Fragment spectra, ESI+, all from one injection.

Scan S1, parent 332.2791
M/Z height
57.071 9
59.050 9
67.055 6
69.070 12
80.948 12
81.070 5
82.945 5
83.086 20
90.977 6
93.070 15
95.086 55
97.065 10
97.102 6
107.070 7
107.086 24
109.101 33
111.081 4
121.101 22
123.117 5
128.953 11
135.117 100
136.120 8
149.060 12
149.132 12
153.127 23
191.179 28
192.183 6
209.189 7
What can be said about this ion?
C18H38NO4+; most likely C18H34O4 as [M+NH4]+. No structure assigned. Retention time: 4.7 min.
Structure candidates for C18H34O4 [M+NH4]+, most likely first: CC(C)CC(C)(C#CC(C)(CC(C)C)OCCO)OCCO 29%; other 71%
Fragment ions: 153.127: C10H17O+; 149.132: C11H17+; 135.117: C10H15+; 123.117: C9H15+; 121.101: C9H13+; 111.081: C7H11O+; 109.101: C8H13+; 107.086: C8H11+; 107.070: C4H11O3+; 97.102: C7H13+; 97.065: C6H9O+; 95.086: C7H11+; 93.070: C7H9+; 83.086: C6H11+; 81.070: C6H9+; 69.070: C5H9+; 67.055: C5H7+; 59.050: C3H7O+; 57.071: C4H9+

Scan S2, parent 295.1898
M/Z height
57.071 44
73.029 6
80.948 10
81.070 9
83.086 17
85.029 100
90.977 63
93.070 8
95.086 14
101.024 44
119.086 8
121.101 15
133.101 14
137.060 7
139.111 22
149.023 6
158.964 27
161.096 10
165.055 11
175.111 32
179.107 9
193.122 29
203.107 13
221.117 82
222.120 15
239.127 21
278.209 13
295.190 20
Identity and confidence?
Tentative composition C17H27O4+. Retention time: 4.7 min.
Fragment ions: 295.190: C17H27O4+ precursor; 239.127: C13H19O4+; 221.117: C13H17O3+; 193.122: C12H17O2+; 179.107: C11H15O2+; 175.111: C12H15O+; 165.055: C9H9O3+; 161.096: C11H13O+; 149.023: C8H5O3+; 139.111: C9H15O+; 137.060: C8H9O2+; 133.101: C10H13+; 121.101: C9H13+; 119.086: C9H11+; 101.024: C4H5O3+; 95.086: C7H11+; 93.070: C7H9+; 85.029: C4H5O2+; 83.086: C6H11+; 81.070: C6H9+; 73.029: C3H5O2+; 57.071: C4H9+

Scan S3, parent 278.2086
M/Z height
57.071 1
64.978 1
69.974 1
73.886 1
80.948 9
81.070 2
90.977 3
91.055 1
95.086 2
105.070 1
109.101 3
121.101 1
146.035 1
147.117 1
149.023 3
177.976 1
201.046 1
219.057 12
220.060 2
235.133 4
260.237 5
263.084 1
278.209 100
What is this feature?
Composition C15H29NNaO2+; not identified further. This ion alone may not settle the call. Retention time: 4.7 min.

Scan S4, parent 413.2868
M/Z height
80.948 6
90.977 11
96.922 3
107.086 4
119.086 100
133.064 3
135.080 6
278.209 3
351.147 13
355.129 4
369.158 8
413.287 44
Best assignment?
C21H42NaO6+; most likely C21H42O6 as [M+Na]+. No structure assigned. This ion alone may not settle the call. Retention time: 4.7 min.
Fragment ions: 413.287: C21H42NaO6+ precursor; 135.080: C9H11O+; 119.086: C9H11+

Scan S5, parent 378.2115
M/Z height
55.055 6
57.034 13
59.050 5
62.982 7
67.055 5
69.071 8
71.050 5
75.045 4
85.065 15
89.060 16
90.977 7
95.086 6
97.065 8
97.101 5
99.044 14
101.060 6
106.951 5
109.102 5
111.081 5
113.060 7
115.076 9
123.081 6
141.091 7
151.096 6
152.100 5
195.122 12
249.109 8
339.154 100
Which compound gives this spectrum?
Tentative composition C17H32NO8+. Much of the strong signal is not assigned to this ion. Retention time: 4.7 min.

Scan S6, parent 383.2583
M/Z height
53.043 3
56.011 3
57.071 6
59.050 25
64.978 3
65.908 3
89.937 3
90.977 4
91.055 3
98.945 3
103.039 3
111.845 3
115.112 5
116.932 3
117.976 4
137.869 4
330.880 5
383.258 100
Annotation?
By mass alone: 115.112 C7H15O+, 103.039 C4H7O3+. No confident formula. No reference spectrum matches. Retention time: 4.7 min.

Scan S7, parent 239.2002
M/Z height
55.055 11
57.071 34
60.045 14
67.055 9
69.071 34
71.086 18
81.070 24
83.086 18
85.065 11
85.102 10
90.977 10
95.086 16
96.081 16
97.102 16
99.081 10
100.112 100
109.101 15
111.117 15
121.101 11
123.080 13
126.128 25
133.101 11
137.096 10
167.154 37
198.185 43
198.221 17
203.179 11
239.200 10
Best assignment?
Composition C15H27O2+; not identified further. Retention time: 4.7 min.

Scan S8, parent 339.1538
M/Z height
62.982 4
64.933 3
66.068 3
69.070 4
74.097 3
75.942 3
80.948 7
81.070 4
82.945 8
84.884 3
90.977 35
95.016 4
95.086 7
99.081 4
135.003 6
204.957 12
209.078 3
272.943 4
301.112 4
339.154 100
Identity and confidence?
By mass alone: 99.081 C6H11O+, 95.086 C7H11+, 81.070 C6H9+, 74.097 C4H12N+, 69.070 C5H9+. No confident formula. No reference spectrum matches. Retention time: 4.8 min.

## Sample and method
Acquired on: Q Exactive
Run type: blank
Title: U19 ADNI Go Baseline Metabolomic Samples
Tags: plasma
